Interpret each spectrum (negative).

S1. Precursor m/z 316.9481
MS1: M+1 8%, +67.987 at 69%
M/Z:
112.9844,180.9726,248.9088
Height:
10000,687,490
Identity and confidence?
Reads as inorganic or metal-containing ion. Retention time: 7.6 min. CE 25.

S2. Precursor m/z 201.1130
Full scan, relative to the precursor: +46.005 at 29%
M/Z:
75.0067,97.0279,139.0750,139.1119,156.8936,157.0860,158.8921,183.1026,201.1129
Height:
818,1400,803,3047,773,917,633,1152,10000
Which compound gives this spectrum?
Tentative composition C10H17O4-. A better scan would help confirm this. Retention time: 7.5 min. CE 25.

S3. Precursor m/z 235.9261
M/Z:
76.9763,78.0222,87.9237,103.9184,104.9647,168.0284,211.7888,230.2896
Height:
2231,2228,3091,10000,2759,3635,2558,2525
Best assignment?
Reads as inorganic or metal-containing ion. Retention time: 7.4 min. CE 25.

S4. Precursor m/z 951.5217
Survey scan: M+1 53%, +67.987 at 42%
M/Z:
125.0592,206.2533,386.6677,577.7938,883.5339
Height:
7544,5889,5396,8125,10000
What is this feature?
Tentative composition C48H81NaO15P-. This ion alone may not settle the call. Some main peaks are unassigned, so the spectrum may be mixed. Retention time: 7.6 min. CE 25.

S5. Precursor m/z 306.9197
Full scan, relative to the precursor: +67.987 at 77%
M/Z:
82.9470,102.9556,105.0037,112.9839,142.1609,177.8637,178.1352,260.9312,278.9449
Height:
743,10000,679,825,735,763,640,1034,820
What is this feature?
Reads as inorganic or metal-containing ion. Retention time: 7.6 min. CE 25.

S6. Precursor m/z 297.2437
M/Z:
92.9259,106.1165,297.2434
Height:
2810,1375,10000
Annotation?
Tentative composition C18H33O3-. A better scan would help confirm this. Retention time: 7.5 min. CE 25.

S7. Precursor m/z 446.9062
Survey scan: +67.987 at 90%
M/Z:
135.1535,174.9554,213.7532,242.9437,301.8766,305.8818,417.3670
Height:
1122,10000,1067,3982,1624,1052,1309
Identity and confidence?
Reads as inorganic or metal-containing ion. Retention time: 7.5 min. CE 25.

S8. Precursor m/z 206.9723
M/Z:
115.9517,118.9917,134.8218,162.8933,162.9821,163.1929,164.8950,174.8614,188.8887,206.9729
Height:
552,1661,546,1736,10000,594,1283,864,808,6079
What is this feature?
Reads as inorganic or metal-containing ion. Retention time: 7.6 min. CE 25.

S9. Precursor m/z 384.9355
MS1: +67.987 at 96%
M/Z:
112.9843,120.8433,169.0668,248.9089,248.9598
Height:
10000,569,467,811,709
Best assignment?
Reads as inorganic or metal-containing ion. Retention time: 7.6 min. CE 25.

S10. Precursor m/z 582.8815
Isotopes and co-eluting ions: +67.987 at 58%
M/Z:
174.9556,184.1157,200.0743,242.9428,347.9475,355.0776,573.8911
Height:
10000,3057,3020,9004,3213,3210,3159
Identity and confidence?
Reads as inorganic or metal-containing ion. Retention time: 7.5 min. CE 25.

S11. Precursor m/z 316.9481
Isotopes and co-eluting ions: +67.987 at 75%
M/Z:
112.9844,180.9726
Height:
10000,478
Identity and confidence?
Reads as inorganic or metal-containing ion. Retention time: 7.5 min. CE 25.

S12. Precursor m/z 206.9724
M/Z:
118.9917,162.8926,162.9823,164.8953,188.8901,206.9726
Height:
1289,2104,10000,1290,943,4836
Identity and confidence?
Reads as inorganic or metal-containing ion. Retention time: 7.4 min. CE 25.

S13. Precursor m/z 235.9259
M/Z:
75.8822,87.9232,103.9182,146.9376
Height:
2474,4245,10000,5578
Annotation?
Reads as inorganic or metal-containing ion. Retention time: 7.6 min. CE 25.

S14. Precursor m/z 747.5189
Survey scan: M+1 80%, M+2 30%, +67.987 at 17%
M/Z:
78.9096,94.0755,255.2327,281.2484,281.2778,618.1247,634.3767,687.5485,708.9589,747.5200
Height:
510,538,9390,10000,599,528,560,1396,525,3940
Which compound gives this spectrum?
Tentative composition C40H76O10P-. Retention time: 7.6 min. CE 25.
Peak assignments: 255.2327 C16H31O2- | 281.2484 C18H33O2- | 747.5200 C40H76O10P- (precursor)

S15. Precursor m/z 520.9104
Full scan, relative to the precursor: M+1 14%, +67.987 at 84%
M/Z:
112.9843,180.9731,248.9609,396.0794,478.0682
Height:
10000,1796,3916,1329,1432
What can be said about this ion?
Reads as inorganic or metal-containing ion. Retention time: 7.6 min. CE 25.

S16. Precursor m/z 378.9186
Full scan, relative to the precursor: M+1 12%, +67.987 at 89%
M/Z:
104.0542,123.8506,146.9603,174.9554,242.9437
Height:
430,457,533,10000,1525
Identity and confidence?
Reads as inorganic or metal-containing ion. Retention time: 7.6 min. CE 25.

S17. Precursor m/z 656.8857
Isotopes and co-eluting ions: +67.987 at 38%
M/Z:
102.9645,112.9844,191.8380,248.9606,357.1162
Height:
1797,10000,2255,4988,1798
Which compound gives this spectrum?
Reads as inorganic or metal-containing ion. Retention time: 7.5 min. CE 25.

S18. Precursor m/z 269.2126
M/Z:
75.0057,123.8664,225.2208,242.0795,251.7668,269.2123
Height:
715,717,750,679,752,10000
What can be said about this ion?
Composition C16H29O3-; not identified further. A better scan would help confirm this. Retention time: 7.5 min. CE 25.

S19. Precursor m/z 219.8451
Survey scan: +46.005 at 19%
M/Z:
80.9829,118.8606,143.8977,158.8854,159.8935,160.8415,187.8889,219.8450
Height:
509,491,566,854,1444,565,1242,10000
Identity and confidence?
Reads as inorganic or metal-containing ion. Retention time: 7.5 min. CE 25.

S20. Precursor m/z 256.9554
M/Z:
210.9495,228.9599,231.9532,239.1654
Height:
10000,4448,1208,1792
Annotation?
Reads as inorganic or metal-containing ion. The spectrum may be mixed. Retention time: 7.5 min. CE 25.

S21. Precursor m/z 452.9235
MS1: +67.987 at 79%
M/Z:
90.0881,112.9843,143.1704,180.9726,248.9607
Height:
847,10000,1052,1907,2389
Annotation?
Likely salt cluster ion: C7H7O14Na6-. Retention time: 7.5 min. CE 25.

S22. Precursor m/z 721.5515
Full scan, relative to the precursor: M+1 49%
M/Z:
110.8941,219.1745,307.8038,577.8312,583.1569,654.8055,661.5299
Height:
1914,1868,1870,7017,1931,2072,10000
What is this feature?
Tentative composition C38H78N2O8P-. A better scan would help confirm this. Some main peaks are unassigned, so the spectrum may be mixed. Retention time: 7.4 min. CE 25.

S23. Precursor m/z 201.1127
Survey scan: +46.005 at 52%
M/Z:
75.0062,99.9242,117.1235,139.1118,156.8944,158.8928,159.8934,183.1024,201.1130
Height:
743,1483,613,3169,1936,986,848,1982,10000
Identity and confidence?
Ion C10H17O4-, likely [M-H]- of C10H18O4; structure open. Retention time: 7.6 min. CE 25.

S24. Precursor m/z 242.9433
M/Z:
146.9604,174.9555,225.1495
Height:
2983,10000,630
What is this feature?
Reads as inorganic or metal-containing ion. A better scan would help confirm this. The spectrum may be mixed. Retention time: 7.4 min. CE 25.

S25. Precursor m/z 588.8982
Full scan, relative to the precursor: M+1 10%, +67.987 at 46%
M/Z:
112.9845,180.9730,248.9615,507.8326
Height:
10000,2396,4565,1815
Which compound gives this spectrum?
Reads as inorganic or metal-containing ion. Retention time: 7.4 min. CE 25.

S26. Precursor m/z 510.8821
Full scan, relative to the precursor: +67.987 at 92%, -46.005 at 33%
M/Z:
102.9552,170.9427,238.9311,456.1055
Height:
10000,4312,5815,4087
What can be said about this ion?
Reads as inorganic or metal-containing ion. Retention time: 7.5 min. CE 25.

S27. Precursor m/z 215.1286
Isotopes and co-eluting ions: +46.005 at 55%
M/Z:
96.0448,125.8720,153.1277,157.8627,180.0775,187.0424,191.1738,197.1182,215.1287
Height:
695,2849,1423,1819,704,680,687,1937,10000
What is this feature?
Ion C11H19O4-, likely [M-H]- of C11H20O4; structure open. Retention time: 7.5 min. CE 25.

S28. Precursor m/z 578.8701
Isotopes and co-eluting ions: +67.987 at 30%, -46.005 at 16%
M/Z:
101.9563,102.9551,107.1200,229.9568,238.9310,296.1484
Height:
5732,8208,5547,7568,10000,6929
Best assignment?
Reads as inorganic or metal-containing ion. Retention time: 7.5 min. CE 25.

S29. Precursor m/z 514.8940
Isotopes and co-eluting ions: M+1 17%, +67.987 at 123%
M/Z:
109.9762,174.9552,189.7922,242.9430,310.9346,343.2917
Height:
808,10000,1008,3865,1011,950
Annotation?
Reads as inorganic or metal-containing ion. Retention time: 7.5 min. CE 25.

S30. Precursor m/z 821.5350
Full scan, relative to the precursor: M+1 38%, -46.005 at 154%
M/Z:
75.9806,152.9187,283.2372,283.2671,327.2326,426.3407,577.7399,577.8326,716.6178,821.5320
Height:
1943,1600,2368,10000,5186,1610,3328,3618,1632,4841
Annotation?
Tentative composition C46H78O10P-. Retention time: 7.5 min. CE 25.

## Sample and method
Organism or sample type: Homo sapiens
MS platform: Thermo Q Exactive Orbitrap
This injection: a blank or control run
Study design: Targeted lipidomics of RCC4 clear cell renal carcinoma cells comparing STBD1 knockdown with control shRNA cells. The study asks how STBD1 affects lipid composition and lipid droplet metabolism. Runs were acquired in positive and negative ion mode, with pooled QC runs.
This injection: material: renal cancer cells; strain: RCC4; genotype: control shRNA (shNC); method: negative ion mode; medium: DMEM with 10% fetal bovine serum; extract: methanol-chloroform lipid extraction
Project: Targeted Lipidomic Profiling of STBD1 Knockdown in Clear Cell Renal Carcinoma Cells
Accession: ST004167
